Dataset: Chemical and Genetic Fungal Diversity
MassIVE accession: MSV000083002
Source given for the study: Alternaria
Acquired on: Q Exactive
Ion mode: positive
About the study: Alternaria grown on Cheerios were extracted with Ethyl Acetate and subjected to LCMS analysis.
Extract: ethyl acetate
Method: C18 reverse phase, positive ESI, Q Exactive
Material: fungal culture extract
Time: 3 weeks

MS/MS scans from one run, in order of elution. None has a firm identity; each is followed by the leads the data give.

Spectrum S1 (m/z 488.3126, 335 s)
60.081/4 C3H10N+
67.054/9 C5H7+
86.096/18 C5H12N+
95.049/29 C6H7O+
96.052/3
104.107/10 C5H14NO+
125.000/8 C2H6O4P+
182.081/4
184.073/100 C5H15NO4P+
238.107/5
399.190/12
488.313/31 precursor
Ion formula probably C25H47NO6P+. Class: Glycerophospholipids. Estimated probability 0.82.

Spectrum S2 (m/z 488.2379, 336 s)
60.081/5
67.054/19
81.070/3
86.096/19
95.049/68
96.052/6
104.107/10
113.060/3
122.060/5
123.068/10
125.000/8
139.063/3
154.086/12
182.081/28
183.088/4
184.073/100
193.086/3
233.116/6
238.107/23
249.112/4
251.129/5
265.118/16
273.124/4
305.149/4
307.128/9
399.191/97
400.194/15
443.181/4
Small ions: 154.086 C8H12NO2+, 122.060 C7H8NO+, 104.107 C5H14NO+, 95.049 C6H7O+, 86.096 C5H12N+, 67.054 C5H7+. Candidate ion formulas, none certain: C25H34N3O7+ 0.38.

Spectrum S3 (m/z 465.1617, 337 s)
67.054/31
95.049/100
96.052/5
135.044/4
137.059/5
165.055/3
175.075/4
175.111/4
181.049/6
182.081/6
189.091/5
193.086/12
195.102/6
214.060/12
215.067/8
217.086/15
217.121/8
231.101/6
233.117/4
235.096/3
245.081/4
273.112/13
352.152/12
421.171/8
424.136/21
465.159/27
Small ions: 95.049 C6H7O+, 67.054 C5H7+.

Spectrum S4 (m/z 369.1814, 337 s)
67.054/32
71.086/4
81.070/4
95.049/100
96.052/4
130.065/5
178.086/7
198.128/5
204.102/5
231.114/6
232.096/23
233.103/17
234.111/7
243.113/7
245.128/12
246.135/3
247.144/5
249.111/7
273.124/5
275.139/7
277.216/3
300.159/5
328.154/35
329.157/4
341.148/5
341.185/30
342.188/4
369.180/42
Small ions: 95.049 C6H7O+, 67.054 C5H7+. Candidate ion formulas, none certain: C21H25N2O4+ 0.09.

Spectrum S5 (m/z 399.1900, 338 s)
65.039/1
67.054/8 C5H7+
95.049/22 C6H7O+
96.052/1
138.079/2
201.103/1
215.118/2 C13H15N2O+
249.112/1 C14H17O4+
257.091/1 C14H13N2O3+
258.099/1
259.107/1
272.115/1
273.123/12 C15H17N2O3+
274.126/1
275.102/4 C14H15N2O4+
285.111/2 C17H17O4+
289.118/6 C15H17N2O4+
290.124/1
305.149/8 C16H21N2O4+ loss of C6H6O
306.152/1
313.106/2
327.096/1 C17H15N2O5+ loss of C5H12
331.124/1
357.142/2
367.164/1
369.143/2 C20H21N2O5+ loss of C2H6
371.196/3 C21H27N2O4+ loss of CO
399.190/100 precursor
C22H27N2O5+; most likely C22H26N2O5 as [M+H]+. No structure assigned. Estimated probability 0.74.

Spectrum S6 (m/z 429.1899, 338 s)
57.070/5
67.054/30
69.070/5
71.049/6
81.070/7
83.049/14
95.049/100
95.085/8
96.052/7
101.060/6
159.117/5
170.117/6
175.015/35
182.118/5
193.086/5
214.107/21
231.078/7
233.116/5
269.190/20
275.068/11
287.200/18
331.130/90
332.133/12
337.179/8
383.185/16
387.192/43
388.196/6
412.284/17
Ion formula probably C24H29O7+.

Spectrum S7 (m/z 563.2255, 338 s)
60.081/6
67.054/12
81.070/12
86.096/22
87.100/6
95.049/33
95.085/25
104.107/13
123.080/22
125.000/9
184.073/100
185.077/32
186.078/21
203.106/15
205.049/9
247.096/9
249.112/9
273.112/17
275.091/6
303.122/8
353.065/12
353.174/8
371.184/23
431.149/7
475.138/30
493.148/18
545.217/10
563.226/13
Small ions: 123.080 C8H11O+, 104.107 C5H14NO+, 95.085 C7H11+, 95.049 C6H7O+, 86.096 C5H12N+, 81.070 C6H9+, 67.054 C5H7+, 60.081 C3H10N+. Candidate ion formulas, none certain: C31H32N4NaO5+ 0.09.

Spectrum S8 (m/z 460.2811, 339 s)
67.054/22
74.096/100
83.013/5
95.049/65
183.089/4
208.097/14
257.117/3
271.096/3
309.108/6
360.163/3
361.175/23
Small ions: 95.049 C6H7O+, 74.096 C4H12N+, 67.054 C5H7+.

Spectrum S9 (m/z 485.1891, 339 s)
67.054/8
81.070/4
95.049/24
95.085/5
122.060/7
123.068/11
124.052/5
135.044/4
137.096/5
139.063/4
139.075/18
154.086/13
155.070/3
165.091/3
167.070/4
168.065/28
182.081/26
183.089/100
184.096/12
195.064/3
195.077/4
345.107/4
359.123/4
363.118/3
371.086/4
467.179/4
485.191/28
Small ions: 168.065 C8H10NO3+, 154.086 C8H12NO2+, 139.075 C8H11O2+, 137.096 C9H13O+, 122.060 C7H8NO+, 95.085 C7H11+, 95.049 C6H7O+, 67.054 C5H7+.

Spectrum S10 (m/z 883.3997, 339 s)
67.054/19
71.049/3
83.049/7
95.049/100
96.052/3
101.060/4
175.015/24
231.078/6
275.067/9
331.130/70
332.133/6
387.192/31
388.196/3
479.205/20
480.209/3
Small ions: 95.049 C6H7O+, 83.049 C5H7O+, 67.054 C5H7+.

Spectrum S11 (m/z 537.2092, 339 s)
67.054/17 C5H7+
95.049/54 C6H7O+
96.052/2
137.060/4 C8H9O2+
167.034/3 C8H7O4+
181.049/2
193.048/3
193.086/2 C11H13O3+
215.068/4 C11H12NaO3+
243.099/3 C13H16NaO3+
271.095/3 C14H16NaO4+
272.101/2
273.110/27 C14H18NaO4+
274.113/2
287.089/10 C14H16NaO5+
289.105/3 C14H18NaO5+
311.091/4 C18H15O5+
367.151/7 C20H24NaO5+
393.170/2
425.157/5 C22H26NaO7+
442.159/2
443.166/3 C22H28NaO8+ loss of C6H6O
469.146/6 C23H26NaO9+ loss of C5H8
491.206/3
498.179/8
498.681/6
519.199/5 C28H32NaO8+ loss of H2O
537.209/100 precursor
Ion formula probably C28H34NaO9+. This ion alone may not settle the call. Estimated probability 0.89.

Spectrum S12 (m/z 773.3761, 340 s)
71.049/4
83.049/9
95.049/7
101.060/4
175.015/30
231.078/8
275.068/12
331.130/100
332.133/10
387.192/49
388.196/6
Small ions: 95.049 C6H7O+, 83.049 C5H7O+.

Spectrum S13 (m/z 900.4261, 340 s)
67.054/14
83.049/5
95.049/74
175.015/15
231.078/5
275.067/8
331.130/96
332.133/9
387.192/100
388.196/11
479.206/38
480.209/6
Small ions: 95.049 C6H7O+, 83.049 C5H7O+, 67.054 C5H7+.

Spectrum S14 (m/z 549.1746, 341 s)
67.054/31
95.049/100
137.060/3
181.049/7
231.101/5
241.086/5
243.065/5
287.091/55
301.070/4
Candidate ion formulas, none certain: C30H29O10+ 0.84. Under C30H29O10+: main product ions: 287.091 C16H15O5+, 243.065 C14H11O4+, 241.086 C15H13O3+, 231.101 C14H15O3+, 181.049 C9H9O4+, 95.049 C6H7O+, 67.054 C5H7+.

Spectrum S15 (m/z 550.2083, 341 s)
67.054/15 C5H7+
95.049/46 C6H7O+
96.052/4
137.060/6 C8H9O2+
181.049/3
213.091/4 C14H13O2+
215.070/4
241.085/8 C15H13O3+
243.065/8 C14H11O4+
269.081/5 C16H13O4+
287.091/100 C16H15O5+
288.094/10
Ion formula probably C31H28N5O5+. Estimated probability 0.51.
